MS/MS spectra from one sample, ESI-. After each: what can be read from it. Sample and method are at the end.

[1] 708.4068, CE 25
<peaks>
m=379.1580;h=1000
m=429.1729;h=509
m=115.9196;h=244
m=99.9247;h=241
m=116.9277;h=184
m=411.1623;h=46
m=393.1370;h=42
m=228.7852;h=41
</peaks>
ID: No formula scored well. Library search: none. RT 3.5 min.

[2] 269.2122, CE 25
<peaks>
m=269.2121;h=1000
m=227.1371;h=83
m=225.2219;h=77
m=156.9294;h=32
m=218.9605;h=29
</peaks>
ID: Ion formula probably C16H29O3-. May be an in-source fragment. RT 3.5 min.

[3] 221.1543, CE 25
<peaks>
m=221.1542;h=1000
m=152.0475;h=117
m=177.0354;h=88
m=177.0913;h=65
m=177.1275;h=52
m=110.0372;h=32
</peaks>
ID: The ion is C14H21O2-. May be an in-source fragment. RT 3.5 min.

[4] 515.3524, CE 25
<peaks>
m=277.1227;h=1000
m=255.2325;h=583 (C16H31O2-)
m=174.9554;h=353
m=242.9430;h=208
m=130.0322;h=186 (C5H8NOS-)
m=146.0813;h=159 (C6H12NO3-)
m=259.1124;h=155
m=217.1187;h=106 (C9H17N2O4-)
m=128.0706;h=96 (C6H10NO2-)
m=379.1553;h=71
m=314.2516;h=54 (C18H36NOS-)
m=301.2092;h=49
m=199.1075;h=46
m=184.9502;h=43
</peaks>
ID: Ion C27H51N2O5S-, likely [M-H]- of C27H52N2O5S; structure open. Another ion of the same compound would help confirm this. (p = 0.78) The spectrum may be mixed. RT 3.5 min.

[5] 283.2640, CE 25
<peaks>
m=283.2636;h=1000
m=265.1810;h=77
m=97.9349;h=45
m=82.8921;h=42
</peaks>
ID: The ion is C18H35O2-. May be an in-source fragment. RT 3.5 min.

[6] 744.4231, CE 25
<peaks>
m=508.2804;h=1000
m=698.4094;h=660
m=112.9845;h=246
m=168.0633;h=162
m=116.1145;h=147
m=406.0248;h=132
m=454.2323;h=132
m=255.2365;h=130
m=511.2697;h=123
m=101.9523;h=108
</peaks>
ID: Ion formula probably C43H58N3O8-. RT 3.5 min.

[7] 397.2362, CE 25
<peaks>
m=329.2484;h=1000 (C22H33O2- loss of CHNaO2)
m=397.2339;h=477 (precursor)
m=285.2583;h=290 (C21H33- loss of C2HNaO4)
m=192.9284;h=216
m=146.9230;h=151
m=90.9326;h=121
m=301.2099;h=100
m=266.7508;h=42
m=231.2120;h=40 (C17H27- loss of C6H7NaO4)
</peaks>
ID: Probably FA 22:5, C22H34O2, as [M-H+HCOONa]-. Another ion of the same compound would help confirm this. (p = 0.71). RT 3.5 min.

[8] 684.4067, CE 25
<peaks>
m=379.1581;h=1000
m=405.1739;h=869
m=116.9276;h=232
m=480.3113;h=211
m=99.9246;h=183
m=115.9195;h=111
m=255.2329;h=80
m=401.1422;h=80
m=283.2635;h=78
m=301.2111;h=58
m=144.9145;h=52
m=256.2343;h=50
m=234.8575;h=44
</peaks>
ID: Ranked ion formulas (unconfirmed): C46H54NO4- (score 0.23, explains 60%). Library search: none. RT 3.6 min.

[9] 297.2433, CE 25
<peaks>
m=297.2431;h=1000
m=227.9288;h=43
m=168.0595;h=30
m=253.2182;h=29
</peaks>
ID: Ion formula probably C18H33O3-. A better scan would help confirm this. RT 3.7 min.

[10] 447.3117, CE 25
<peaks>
m=447.3116;h=1000 (precursor)
m=255.2323;h=298 (C16H31O2- loss of C11H12O3)
m=174.9554;h=131
m=191.0703;h=108 (C11H11O3-)
m=242.9433;h=58
m=209.0813;h=43 (C11H13O4-)
m=75.0075;h=41
m=149.0597;h=20 (C9H9O2-)
m=121.0650;h=20 (C8H9O-)
m=163.0758;h=18 (C10H11O2-)
m=379.1617;h=17
</peaks>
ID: Ion formula probably C27H43O5-. (p = 0.65). RT 3.7 min.

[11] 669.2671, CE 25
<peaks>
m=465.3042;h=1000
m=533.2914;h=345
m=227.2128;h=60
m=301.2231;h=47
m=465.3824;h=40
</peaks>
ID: Ranked ion formulas (unconfirmed): C34H41N2O12- (score 0.38, explains 68%). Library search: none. RT 3.8 min.

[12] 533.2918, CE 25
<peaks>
m=465.3042;h=1000 (C27H45O4S- loss of CHNaO2)
m=533.2919;h=78 (precursor)
</peaks>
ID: Ion C28H46NaO6S-, likely [M-H+HCOONa]- of C27H46O4S; structure open. Class: Steroids and steroid derivatives. Another ion of the same compound would help confirm this. (p = 0.85). RT 3.8 min.

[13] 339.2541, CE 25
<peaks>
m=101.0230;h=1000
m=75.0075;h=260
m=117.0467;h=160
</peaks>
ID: Ion formula probably C20H35O4-. RT 3.9 min.

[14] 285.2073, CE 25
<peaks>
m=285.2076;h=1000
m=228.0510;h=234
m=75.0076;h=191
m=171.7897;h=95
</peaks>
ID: Ion C16H29O4-, likely [M-H]- of C16H30O4; structure open. RT 3.9 min.

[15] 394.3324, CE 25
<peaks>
m=394.3326;h=1000 (precursor)
m=130.0865;h=423 (C6H12NO2-)
m=99.9248;h=123
m=114.0814;h=33
</peaks>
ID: Tentatively the lipid FA 18:1 amide of leucine (C24H45NO3, [M-H]-). (p = 0.53). RT 3.9 min.

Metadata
Source: Mus musculus
Mass spectrometer: Thermo Q Exactive Plus Orbitrap
Study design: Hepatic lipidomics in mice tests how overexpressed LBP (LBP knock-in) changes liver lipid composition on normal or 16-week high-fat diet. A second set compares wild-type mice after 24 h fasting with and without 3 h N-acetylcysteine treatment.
Treatment: 24 h fasting then N-acetylcysteine
Material: liver
Method: negative mode, reversed phase C18
Time: 3 h NAC
Genotype: wild type
Title: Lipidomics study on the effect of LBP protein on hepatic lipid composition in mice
